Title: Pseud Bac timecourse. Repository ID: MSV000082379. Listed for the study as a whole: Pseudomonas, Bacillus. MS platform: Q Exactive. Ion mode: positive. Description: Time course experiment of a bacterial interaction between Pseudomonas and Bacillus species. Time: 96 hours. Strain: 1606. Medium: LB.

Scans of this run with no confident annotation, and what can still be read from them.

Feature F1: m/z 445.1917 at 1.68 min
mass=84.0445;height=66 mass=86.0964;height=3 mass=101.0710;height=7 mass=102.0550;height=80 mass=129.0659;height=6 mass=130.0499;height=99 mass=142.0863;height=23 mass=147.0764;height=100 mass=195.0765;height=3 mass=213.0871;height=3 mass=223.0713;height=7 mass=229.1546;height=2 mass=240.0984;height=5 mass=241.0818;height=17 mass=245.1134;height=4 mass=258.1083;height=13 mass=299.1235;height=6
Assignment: Probably not a sample metabolite as such: magnesium adduct ion, MgC16H36NO9Cl+.

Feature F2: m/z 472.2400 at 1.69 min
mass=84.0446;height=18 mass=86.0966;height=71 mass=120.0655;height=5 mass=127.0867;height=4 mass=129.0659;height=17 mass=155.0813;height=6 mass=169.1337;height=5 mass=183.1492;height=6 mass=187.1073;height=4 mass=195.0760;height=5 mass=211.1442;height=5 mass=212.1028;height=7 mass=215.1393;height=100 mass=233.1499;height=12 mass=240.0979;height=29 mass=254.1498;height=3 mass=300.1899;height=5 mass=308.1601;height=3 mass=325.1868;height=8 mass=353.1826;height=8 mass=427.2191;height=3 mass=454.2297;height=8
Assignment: Likely formula C20H33N5O8 ([M+H]+, ion C20H34N5O8+).

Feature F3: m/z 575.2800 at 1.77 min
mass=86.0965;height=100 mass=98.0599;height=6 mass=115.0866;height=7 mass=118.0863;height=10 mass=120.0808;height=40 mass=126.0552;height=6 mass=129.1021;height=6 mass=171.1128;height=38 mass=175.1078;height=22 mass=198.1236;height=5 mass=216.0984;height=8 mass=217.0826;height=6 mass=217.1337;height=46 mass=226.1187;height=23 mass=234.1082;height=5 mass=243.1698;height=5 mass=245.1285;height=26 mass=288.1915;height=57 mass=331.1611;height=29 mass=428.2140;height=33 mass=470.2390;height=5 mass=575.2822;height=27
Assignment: Likely NC(=O)CCC(NC(=O)C1CCCN1C(=O)C1CCCN1C(=O)C(N)Cc1ccccc1)C(=O)NC(CO)C(=O)O or a close isomer (C27H38N6O8, [M+H]+). Likely class: Polypeptides.
Candidates for C27H38N6O8 [M+H]+, with the chance of each: NC(=O)CCC(NC(=O)C1CCCN1C(=O)C1CCCN1C(=O)C(N)Cc1ccccc1)C(=O)NC(CO)C(=O)O: 0.75 | something else: 0.25

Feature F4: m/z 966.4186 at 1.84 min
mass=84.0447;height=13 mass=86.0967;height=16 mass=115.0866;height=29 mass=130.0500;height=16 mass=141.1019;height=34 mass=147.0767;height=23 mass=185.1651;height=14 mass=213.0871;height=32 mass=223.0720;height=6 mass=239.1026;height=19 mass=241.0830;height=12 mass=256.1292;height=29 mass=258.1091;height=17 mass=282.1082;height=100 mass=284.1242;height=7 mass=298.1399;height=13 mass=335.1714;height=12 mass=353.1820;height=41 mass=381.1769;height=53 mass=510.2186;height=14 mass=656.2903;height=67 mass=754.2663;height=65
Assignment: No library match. No formula scored well. By mass alone: 147.0767 C5H11N2O3+, 130.0500 C5H8NO3+, 115.0866 C5H11N2O+, 86.0967 C5H12N+, 84.0447 C4H6NO+. Often a marker: 86.0967 (leucine or isoleucine immonium); isomers are possible.

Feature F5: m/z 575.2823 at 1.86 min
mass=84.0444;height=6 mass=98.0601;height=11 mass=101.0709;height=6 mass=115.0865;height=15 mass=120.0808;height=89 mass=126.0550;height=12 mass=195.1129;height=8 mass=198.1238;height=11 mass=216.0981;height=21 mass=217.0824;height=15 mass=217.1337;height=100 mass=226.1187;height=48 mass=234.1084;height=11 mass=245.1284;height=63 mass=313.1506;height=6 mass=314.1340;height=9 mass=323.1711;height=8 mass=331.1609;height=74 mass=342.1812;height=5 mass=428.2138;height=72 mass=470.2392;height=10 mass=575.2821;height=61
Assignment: Likely NC(=O)CCC(NC(=O)C1CCCN1C(=O)C1CCCN1C(=O)C(N)Cc1ccccc1)C(=O)NC(CO)C(=O)O or a close isomer (C27H38N6O8, [M+H]+). Likely class: Polypeptides.
Candidates for C27H38N6O8 [M+H]+, with the chance of each: NC(=O)CCC(NC(=O)C1CCCN1C(=O)C1CCCN1C(=O)C(N)Cc1ccccc1)C(=O)NC(CO)C(=O)O: 0.79 | something else: 0.21

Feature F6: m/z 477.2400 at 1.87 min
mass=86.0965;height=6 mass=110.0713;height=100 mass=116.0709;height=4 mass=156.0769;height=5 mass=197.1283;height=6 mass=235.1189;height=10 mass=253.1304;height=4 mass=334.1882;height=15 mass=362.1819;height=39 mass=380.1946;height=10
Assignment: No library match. No formula scored well. By mass alone: 156.0769 C6H10N3O2+, 110.0713 C5H8N3+, 86.0965 C5H12N+. Often a marker: 110.0713 (histidine immonium); isomers are possible.

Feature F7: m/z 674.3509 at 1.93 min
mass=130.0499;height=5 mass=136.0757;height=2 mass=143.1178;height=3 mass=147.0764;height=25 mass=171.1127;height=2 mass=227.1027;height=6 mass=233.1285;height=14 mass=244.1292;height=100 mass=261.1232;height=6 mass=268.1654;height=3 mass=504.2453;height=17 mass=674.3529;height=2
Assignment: Likely formula C30H49N7O9 ([M+Na]+, ion C30H49N7NaO9+). Likely class: Polypeptides. Another ion of the same compound would help confirm this.

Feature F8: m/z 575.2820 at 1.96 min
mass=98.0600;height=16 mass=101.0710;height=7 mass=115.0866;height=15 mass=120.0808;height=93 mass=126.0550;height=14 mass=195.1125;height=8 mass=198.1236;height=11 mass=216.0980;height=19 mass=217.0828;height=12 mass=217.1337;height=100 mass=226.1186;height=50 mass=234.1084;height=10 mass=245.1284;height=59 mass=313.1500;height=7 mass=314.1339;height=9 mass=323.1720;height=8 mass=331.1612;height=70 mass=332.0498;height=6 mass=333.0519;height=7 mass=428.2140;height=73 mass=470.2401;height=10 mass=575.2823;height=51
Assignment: Likely NC(=O)CCC(NC(=O)C1CCCN1C(=O)C1CCCN1C(=O)C(N)Cc1ccccc1)C(=O)NC(CO)C(=O)O or a close isomer (C27H38N6O8, [M+H]+). Likely class: Polypeptides.
Candidates for C27H38N6O8 [M+H]+, with the chance of each: NC(=O)CCC(NC(=O)C1CCCN1C(=O)C1CCCN1C(=O)C(N)Cc1ccccc1)C(=O)NC(CO)C(=O)O: 0.79 | something else: 0.21

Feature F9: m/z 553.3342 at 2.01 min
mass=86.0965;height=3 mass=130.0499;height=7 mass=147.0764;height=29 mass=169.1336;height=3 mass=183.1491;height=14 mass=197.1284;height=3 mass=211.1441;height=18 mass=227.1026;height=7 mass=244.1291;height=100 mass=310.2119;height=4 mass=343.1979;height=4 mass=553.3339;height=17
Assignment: [M+H]+ of C26H44N6O7; a weak lead is CC(C)CC(N)C(=O)N1CCCC1C(=O)NC(C(=O)N1CCCC1C(=O)NC(CCC(N)=O)C(=O)O)C(C)C or something close to it.
Candidates for C26H44N6O7 [M+H]+, with the chance of each: CC(C)CC(N)C(=O)N1CCCC1C(=O)NC(C(=O)N1CCCC1C(=O)NC(CCC(N)=O)C(=O)O)C(C)C: 0.54 | CCC(C)C(N)C(=O)N1CCCC1C(=O)NC(C(=O)N1CCCC1C(=O)NC(CCC(N)=O)C(=O)O)C(C)C (in silico): 0.07 | something else: 0.39

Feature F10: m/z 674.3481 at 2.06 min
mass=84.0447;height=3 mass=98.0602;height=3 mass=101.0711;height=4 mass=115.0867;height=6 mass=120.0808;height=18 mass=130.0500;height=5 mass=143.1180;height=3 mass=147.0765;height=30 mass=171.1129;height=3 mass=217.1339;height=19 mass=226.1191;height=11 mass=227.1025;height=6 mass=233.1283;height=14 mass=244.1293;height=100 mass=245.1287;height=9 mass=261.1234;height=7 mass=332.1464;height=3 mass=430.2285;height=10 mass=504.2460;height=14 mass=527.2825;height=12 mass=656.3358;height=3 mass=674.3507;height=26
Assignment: [M+H]+ of C32H47N7O9; a weak lead is CC(N)C(=O)NC(C(=O)N1CCCC1C(=O)NC(Cc1ccc(O)cc1)C(=O)N1CCCC1C(=O)NC(CCC(N)=O)C(=O)O)C(C)C or something close to it.

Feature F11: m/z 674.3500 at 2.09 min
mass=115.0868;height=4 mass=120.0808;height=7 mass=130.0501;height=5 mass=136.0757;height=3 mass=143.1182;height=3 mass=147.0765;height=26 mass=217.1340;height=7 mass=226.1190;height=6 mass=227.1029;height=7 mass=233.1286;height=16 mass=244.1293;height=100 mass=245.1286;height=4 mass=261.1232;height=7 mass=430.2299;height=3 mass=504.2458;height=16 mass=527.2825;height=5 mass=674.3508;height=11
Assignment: [M+H]+ of C32H47N7O9; a weak lead is CC(N)C(=O)NC(C(=O)N1CCCC1C(=O)NC(Cc1ccc(O)cc1)C(=O)N1CCCC1C(=O)NC(CCC(N)=O)C(=O)O)C(C)C or something close to it.
Candidates for C32H47N7O9 [M+H]+, with the chance of each: CC(N)C(=O)NC(C(=O)N1CCCC1C(=O)NC(Cc1ccc(O)cc1)C(=O)N1CCCC1C(=O)NC(CCC(N)=O)C(=O)O)C(C)C: 0.51 | something else: 0.49

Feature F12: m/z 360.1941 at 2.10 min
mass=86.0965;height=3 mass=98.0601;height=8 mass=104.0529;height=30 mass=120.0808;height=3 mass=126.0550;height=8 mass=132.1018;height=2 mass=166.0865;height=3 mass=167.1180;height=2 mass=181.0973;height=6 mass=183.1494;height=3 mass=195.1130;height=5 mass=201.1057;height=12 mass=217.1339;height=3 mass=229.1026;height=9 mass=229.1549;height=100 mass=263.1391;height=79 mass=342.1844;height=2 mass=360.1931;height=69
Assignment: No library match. Formula candidates: C16H30N3O4S+, score 0.49. By mass alone: 126.0550 C6H8NO2+, 98.0601 C5H8NO+.

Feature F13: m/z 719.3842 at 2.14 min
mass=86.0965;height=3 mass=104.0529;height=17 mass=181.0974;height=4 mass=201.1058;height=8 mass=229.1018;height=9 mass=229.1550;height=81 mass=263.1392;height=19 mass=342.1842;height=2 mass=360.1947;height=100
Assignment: Likely formula C16H29N3O4S ([2M+H]+, ion C32H59N6O8S2+). Another ion of the same compound would help confirm this.

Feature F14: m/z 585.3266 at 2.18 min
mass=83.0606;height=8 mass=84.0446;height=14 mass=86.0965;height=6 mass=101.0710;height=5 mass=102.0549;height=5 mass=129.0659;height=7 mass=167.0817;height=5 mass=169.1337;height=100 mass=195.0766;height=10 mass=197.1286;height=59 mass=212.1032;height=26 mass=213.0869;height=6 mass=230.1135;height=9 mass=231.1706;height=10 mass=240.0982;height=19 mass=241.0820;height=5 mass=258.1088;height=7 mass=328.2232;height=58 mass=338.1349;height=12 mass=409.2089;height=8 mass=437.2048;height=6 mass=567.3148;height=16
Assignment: [M+H]+ of C26H44N6O9; a weak lead is CC(C)CC(NC(=O)C(NC(=O)C1CCCN1C(=O)C(CCC(=O)O)NC(=O)C(N)CCC(N)=O)C(C)C)C(=O)O or something close to it. Likely class: Carboxylic acids and derivatives.
Candidates for C26H44N6O9 [M+H]+, with the chance of each: CC(C)CC(NC(=O)C(NC(=O)C1CCCN1C(=O)C(CCC(=O)O)NC(=O)C(N)CCC(N)=O)C(C)C)C(=O)O: 0.34 | something else: 0.66

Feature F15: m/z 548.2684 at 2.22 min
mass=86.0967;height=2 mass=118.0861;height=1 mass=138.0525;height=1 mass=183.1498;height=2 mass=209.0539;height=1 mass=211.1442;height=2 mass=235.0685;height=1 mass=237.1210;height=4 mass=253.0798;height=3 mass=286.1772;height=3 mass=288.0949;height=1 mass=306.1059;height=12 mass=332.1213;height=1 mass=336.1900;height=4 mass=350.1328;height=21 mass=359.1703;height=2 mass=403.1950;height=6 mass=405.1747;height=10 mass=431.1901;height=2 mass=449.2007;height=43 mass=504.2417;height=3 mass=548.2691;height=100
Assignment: Likely formula C24H39N5O8 ([M+Na]+, ion C24H39N5NaO8+). Another ion of the same compound would help confirm this.
